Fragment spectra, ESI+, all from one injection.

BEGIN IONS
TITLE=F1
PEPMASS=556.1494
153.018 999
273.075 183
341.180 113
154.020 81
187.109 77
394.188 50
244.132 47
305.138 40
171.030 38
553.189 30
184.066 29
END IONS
Tentative composition C24H30NO12S+. Observed at 3.2 min.
Peak assignments: 305.138 C17H21O5+; 273.075 C15H13O5+; 244.132 C15H18NO2+; 153.018 C7H5O4+
Chance of each structure for C24H29NO12S [M+H]+: 0.11 NC(CSC(CC(=O)c1c(O)cc(OC2OC(CO)C(O)C(O)C2O)cc1O)c1ccc(O)cc1)C(=O)O (in silico); 0.89 other

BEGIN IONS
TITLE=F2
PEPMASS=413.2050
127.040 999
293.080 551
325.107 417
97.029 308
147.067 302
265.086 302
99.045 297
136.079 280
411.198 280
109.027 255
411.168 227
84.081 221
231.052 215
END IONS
Tentative composition C23H29N2O5+. This scan alone may not settle the call. Observed at 3.3 min.

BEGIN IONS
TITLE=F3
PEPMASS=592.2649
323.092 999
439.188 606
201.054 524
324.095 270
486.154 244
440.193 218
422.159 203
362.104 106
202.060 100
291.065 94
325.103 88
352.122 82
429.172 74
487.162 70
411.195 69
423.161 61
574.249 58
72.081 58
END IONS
Tentative composition C32H38N3O8+. Observed at 3.3 min.
Peak assignments: 422.159 C24H24NO6+; 411.195 C28H27O3+; 325.103 C14H17N2O7+; 323.092 C19H15O5+; 291.065 C18H11O4+; 201.054 C12H9O3+; 72.081 C4H10N+

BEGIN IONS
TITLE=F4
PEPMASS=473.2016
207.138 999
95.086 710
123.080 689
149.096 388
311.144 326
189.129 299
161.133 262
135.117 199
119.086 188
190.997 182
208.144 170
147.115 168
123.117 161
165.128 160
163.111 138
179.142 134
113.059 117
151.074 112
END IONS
Mass differences fit C12H20O10 to 149.096. Fragments with one fitting formula: 165.128 C11H17O+, 163.111 C11H15O+, 161.133 C12H17+, 149.096 C10H13O+, 135.117 C10H15+, 123.117 C9H15+, 123.080 C8H11O+, 119.086 C9H11+, 95.086 C7H11+. No formula scored well. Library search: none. Observed at 3.5 min.

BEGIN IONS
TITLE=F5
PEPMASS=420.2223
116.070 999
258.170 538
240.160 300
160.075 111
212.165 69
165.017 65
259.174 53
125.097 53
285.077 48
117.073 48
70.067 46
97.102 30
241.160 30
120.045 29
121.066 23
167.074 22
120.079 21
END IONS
C19H34NO9+; most likely C19H33NO9 as [M+H]+. No structure assigned. Observed at 3.6 min.
Peak assignments: 258.170 C13H24NO4+; 240.160 C13H22NO3+; 212.165 C12H22NO2+; 165.017 C8H5O4+; 160.075 C10H10NO+; 116.070 C5H10NO2+

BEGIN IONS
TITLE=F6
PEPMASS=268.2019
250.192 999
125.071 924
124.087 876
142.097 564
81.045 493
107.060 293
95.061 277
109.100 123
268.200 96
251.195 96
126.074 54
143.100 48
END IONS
[M+H]+ of C14H25N3O2; best candidate, uncertain: CCCCCCCC(=O)NC(CO)Cc1cnc[nH]1. Observed at 3.7 min.
Peak assignments: 268.200 precursor; 250.192 C14H24N3O+ (H2O lost); 142.097 C6H12N3O+; 125.071 C6H9N2O+; 124.087 C6H10N3+; 109.100 C8H13+; 107.060 C6H7N2+; 95.061 C5H7N2+; 81.045 C4H5N2+
Chance of each structure for C14H25N3O2 [M+H]+: 0.64 CCCCCCCC(=O)NC(CO)Cc1cnc[nH]1; 0.36 other

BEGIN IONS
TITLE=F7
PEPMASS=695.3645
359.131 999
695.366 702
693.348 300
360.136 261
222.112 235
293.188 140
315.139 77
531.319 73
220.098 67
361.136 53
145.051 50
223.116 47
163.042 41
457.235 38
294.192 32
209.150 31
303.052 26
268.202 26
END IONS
C37H51N4O9+; most likely C37H50N4O9 as [M+H]+. No structure assigned. Likely class: Phenols. This scan alone may not settle the call. Observed at 3.7 min.
Peak assignments: 695.366 precursor; 293.188 C19H23N3+•; 222.112 C12H16NO3+; 145.051 C7H5N4+
Chance of each structure for C37H50N4O9 [M+H]+: 0.16 NCCCN(CCCCN(CCCNC(=O)CCc1ccc(O)c(O)c1)C(=O)CCc1ccc(O)c(O)c1)C(=O)CCc1ccc(O)c(O)c1; 0.15 O=C(CCc1ccc(O)c(O)c1)NCCCNCCCCN(CCCNC(=O)CCc1ccc(O)c(O)c1)C(=O)CCc1ccc(O)c(O)c1 (in silico); 0.69 other

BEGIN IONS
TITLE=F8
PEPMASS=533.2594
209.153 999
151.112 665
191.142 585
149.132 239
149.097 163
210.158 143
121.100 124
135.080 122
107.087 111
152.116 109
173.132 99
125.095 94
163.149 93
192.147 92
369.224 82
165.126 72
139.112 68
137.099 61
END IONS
C25H41O12+; most likely C25H40O12 as [M+H]+. No structure assigned. Observed at 3.8 min.
Peak assignments: 209.153 C13H21O2+; 191.142 C13H19O+; 173.132 C13H17+; 163.149 C12H19+; 151.112 C10H15O+; 149.132 C11H17+; 149.097 C10H13O+; 139.112 C9H15O+; 135.080 C9H11O+; 121.100 C9H13+

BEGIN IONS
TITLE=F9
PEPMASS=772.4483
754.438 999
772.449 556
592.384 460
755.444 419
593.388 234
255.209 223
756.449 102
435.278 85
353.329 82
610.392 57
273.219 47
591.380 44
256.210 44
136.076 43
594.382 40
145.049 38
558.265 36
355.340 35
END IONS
C39H66NO14+; most likely C39H65NO14 as [M+H]+. No structure assigned. Observed at 3.8 min.
Peak assignments: 772.449 precursor; 754.438 C39H64NO13+ (H2O lost); 593.388 C30H57O11+; 592.384 C33H54NO8+; 255.209 C19H27+; 136.076 C8H10NO+

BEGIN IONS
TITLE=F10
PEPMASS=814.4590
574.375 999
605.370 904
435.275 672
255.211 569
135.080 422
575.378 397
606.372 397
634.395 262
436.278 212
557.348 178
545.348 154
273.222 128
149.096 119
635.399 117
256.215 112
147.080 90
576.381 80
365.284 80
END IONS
Mass differences fit C6H12O6 to 634.395. Fragments with one fitting formula: 149.096 C10H13O+, 135.080 C9H11O+. No formula scored well. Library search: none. Observed at 3.8 min.

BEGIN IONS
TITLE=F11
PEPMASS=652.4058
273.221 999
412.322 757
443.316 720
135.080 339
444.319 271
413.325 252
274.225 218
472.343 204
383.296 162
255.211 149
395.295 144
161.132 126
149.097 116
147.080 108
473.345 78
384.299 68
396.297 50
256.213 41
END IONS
Tentative composition C35H58NO10+. Observed at 3.8 min.
Peak assignments: 472.343 C29H46NO4+; 443.316 C28H43O4+; 412.322 C27H42NO2+; 395.295 C27H39O2+; 383.296 C26H39O2+; 273.221 C19H29O+; 255.211 C19H27+; 161.132 C12H17+; 149.097 C10H13O+; 147.080 C10H11O+; 135.080 C9H11O+

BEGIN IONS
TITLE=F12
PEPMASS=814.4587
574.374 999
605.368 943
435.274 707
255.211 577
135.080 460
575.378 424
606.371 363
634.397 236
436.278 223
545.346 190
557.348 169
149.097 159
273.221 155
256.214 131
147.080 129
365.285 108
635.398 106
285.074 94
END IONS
Mass differences fit C6H12O6 to 634.397. Fragments with one fitting formula: 149.097 C10H13O+, 135.080 C9H11O+. No formula scored well. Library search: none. Observed at 3.8 min.

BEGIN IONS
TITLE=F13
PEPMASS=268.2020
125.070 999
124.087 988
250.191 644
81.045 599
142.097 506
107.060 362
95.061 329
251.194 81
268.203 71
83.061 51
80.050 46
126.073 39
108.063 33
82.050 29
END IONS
[M+H]+ of C14H25N3O2; best candidate, uncertain: CCCCCCCC(=O)NC(CO)Cc1cnc[nH]1. Likely class: Fatty Acyls. Observed at 3.8 min.
Peak assignments: 268.203 precursor; 250.191 C14H24N3O+ (H2O lost); 142.097 C6H12N3O+; 125.070 C6H9N2O+; 124.087 C6H10N3+; 107.060 C6H7N2+; 95.061 C5H7N2+; 83.061 C4H7N2+; 81.045 C4H5N2+; 80.050 C5H6N+
Chance of each structure for C14H25N3O2 [M+H]+: 0.64 CCCCCCCC(=O)NC(CO)Cc1cnc[nH]1; 0.36 other

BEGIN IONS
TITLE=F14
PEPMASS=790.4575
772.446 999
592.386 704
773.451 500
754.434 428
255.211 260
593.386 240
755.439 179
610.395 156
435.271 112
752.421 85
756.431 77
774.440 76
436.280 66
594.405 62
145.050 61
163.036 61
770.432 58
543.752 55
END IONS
Mass differences fit H2O to 772.446, 2 H2O to 754.434, C6H12O6 to 610.395. No formula scored well. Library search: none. Observed at 3.8 min.

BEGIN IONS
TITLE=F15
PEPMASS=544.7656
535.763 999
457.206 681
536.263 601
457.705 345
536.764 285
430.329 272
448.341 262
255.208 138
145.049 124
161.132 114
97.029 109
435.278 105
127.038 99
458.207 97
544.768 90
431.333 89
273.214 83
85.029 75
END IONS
Fragments with one fitting formula: 161.132 C12H17+, 97.029 C5H5O2+, 85.029 C4H5O2+. No formula scored well. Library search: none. Observed at 3.9 min.

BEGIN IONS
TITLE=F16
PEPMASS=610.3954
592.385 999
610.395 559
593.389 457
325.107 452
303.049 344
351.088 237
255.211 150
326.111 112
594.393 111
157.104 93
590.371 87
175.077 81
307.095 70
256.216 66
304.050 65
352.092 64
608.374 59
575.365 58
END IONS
Tentative composition C33H56NO9+. Observed at 3.9 min.
Peak assignments: 610.395 precursor; 592.385 C33H54NO8+ (H2O lost); 325.107 C19H17O5+; 307.095 C19H15O4+; 303.049 C15H11O7+; 255.211 C19H27+

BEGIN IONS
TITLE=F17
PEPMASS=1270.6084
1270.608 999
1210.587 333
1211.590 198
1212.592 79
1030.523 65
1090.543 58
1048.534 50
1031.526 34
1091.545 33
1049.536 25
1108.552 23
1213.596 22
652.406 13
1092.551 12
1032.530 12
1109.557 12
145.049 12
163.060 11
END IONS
C58H96NO29+; most likely C58H95NO29 as [M+H]+. No structure assigned. Observed at 4.0 min.
Peak assignments: 1270.608 precursor; 1211.590 C56H93NO27+•; 1210.587 C56H92NO27+ (C2H4O2 lost); 1108.552 C52H86NO24+; 1090.543 C52H84NO23+; 1031.526 C47H83O24+
Chance of each structure for C58H95NO29 [M+H]+: 0.47 Esculeoside A, CC(=O)OC1CC(COC2OC(CO)C(O)C(O)C2O)CNC12OC1CC3C4CCC5CC(OC6OC(CO)C(OC7OC(CO)C(O)C(OC8OCC(O)C(O)C8O)C7OC7OC(CO)C(O)C(O)C7O)C(O)C6O)CCC5(C)C4CCC3(C)C1C2C; 0.09 CC(=O)OC1C(OC2OC(CO)C(O)C(O)C2O)C(C)CNC12OC1CC3C4CCC5CC(OC6OC(CO)C(OC7OC(CO)C(O)C(OC8OCC(O)C(O)C8O)C7OC7OC(CO)C(O)C(O)C7O)C(O)C6O)CCC5(C)C4CCC3(C)C1C2C; 0.09 CC(=O)OC1CC(COC2OC(CO)C(O)C(O)C2O)CNC12OC1CC3C4CCC5CC(OC6OC(CO)C(OC7OC(CO)C(OC8OCC(O)C(O)C8O)C(O)C7OC7OC(CO)C(O)C(O)C7O)C(O)C6O)CCC5(C)C4CCC3(C)C1C2C; 0.06 CC(=O)OC1CC(COC2OC(CO)C(O)C(O)C2O)CNC12OC1CC3C4CCC5CC(OC6OC(CO)C(OC7OC(CO)C(O)C(O)C7OC7OC(CO)C(O)C(OC8OCC(O)C(O)C8O)C7O)C(O)C6O)CCC5(C)C4CCC3(C)C1C2C; 0.29 other

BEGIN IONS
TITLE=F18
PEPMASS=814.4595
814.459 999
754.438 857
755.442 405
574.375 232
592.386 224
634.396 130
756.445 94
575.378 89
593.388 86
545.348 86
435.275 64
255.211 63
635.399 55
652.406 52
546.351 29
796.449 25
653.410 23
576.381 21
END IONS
Mass differences fit C2H4O2 to 754.438, C6H12O6 to 634.396. No formula scored well. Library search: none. Observed at 4.0 min.

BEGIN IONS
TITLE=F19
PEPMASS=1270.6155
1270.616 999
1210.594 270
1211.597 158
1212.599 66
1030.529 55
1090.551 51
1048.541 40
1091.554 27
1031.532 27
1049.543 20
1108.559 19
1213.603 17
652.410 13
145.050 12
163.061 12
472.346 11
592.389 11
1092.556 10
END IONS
Mass differences fit C2H4O2 to 1210.594, C6H12O6 to 1090.551. No formula scored well. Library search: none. Observed at 4.0 min.

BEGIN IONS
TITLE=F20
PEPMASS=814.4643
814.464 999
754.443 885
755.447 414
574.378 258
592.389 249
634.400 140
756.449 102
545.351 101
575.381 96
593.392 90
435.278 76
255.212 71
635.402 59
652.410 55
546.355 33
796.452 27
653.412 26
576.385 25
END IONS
Mass differences fit C2H4O2 to 754.443, C6H12O6 to 634.400. No formula scored well. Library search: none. Observed at 4.0 min.

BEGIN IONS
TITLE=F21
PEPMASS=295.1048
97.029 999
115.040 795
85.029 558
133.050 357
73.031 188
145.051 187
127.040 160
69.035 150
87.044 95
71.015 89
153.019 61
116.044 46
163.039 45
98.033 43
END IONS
Mass differences fit C6H12O6 to 115.040. Fragments with one fitting formula: 87.044 C4H7O2+. No formula scored well. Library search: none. Observed at 4.0 min.

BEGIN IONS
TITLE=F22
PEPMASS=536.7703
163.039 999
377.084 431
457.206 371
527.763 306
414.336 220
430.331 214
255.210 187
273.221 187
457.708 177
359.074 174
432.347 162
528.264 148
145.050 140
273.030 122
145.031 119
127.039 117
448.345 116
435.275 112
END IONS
Fragments with one fitting formula: 127.039 C6H7O3+. No formula scored well. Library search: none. Observed at 4.1 min.

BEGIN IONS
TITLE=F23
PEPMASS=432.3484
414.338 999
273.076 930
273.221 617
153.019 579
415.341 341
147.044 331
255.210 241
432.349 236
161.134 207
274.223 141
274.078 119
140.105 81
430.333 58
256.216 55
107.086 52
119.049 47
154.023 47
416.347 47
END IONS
C27H46NO3+; most likely C27H45NO3 as [M+H]+. No structure assigned. Observed at 4.1 min.

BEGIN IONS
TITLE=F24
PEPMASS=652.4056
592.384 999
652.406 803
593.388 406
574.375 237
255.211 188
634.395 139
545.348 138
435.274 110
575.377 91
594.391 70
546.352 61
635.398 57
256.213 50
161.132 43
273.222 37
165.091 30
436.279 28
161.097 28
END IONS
C35H58NO10+; most likely C35H57NO10 as [M+H]+. No structure assigned. Observed at 4.2 min.
Peak assignments: 652.406 precursor; 634.395 C35H56NO9+ (H2O lost); 592.384 C33H54NO8+ (C2H4O2 lost); 574.375 C33H52NO7+ (C2H6O3 lost); 545.348 C32H49O7+; 435.274 C25H39O6+; 255.211 C19H27+; 161.132 C12H17+
Chance of each structure for C35H57NO10 [M+H]+: 0.21 CC(=O)OC1CC(CO)CNC12OC1CC3C4CCC5CC(OC6OC(CO)C(O)C(O)C6O)CCC5(C)C4CCC3(C)C1C2C (in silico); 0.79 other

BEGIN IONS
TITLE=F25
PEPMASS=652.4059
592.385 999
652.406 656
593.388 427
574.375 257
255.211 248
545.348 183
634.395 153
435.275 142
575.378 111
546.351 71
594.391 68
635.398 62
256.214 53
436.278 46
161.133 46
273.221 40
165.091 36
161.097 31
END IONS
C35H58NO10+; most likely C35H57NO10 as [M+H]+. No structure assigned. Observed at 4.2 min.
Peak assignments: 652.406 precursor; 634.395 C35H56NO9+ (H2O lost); 592.385 C33H54NO8+ (C2H4O2 lost); 574.375 C33H52NO7+ (C2H6O3 lost); 545.348 C32H49O7+; 435.275 C25H39O6+; 273.221 C19H29O+; 255.211 C19H27+; 161.133 C12H17+
Chance of each structure for C35H57NO10 [M+H]+: 0.21 CC(=O)OC1CC(CO)CNC12OC1CC3C4CCC5CC(OC6OC(CO)C(O)C(O)C6O)CCC5(C)C4CCC3(C)C1C2C (in silico); 0.79 other

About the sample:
Source given for the study: food metagenome
Instrument: maXis
Time: Day 0
Material: tomato
Method: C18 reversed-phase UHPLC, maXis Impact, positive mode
Extract: ethanol
Data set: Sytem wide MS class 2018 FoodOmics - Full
